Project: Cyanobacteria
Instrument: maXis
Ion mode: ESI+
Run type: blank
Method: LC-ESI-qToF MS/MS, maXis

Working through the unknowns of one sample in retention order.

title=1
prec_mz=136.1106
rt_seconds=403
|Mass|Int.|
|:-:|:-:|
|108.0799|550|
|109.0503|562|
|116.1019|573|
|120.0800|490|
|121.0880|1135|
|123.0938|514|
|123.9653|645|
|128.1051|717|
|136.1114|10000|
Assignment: Neutral losses: C2H4 to 108.0799. Tentative composition C9H14N+.

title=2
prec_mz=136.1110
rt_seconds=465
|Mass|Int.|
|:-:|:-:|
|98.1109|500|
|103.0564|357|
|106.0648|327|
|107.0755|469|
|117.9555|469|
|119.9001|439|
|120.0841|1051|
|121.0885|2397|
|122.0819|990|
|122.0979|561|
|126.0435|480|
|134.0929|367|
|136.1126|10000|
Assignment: Tentative composition C9H14N+. This scan alone may not settle the call.

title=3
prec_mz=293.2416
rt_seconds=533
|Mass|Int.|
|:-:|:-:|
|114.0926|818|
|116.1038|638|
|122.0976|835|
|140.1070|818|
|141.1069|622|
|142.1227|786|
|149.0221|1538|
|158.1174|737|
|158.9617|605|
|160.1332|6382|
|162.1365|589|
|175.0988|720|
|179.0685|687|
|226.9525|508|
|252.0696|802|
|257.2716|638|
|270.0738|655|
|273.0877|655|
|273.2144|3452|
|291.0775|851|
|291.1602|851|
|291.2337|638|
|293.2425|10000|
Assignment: Tentatively Edetol, CC(O)CN(CCN(CC(C)O)CC(C)O)CC(C)O or a related isomer (C14H32N2O4, [M+H]+).

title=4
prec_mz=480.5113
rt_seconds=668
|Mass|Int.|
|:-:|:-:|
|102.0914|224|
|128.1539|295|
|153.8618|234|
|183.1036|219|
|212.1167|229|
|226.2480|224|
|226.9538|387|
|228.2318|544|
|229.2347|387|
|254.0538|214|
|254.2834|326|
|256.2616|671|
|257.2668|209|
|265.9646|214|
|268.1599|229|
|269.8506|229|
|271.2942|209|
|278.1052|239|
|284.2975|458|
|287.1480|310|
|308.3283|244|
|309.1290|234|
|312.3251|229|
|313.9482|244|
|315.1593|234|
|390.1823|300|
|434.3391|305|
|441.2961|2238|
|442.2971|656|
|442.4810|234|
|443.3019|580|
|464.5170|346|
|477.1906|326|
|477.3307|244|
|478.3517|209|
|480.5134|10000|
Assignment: Tentative composition C32H66NO+. This scan alone may not settle the call.

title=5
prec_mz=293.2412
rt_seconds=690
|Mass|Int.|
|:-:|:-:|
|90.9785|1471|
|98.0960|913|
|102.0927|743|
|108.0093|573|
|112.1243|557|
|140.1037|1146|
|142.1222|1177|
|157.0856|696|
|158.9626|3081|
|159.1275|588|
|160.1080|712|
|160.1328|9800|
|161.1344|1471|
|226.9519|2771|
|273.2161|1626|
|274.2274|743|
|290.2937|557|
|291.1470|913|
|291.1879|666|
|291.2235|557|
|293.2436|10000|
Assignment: [M+H]+ of C14H32N2O4; probably Edetol, CC(O)CN(CCN(CC(C)O)CC(C)O)CC(C)O or a near isomer.
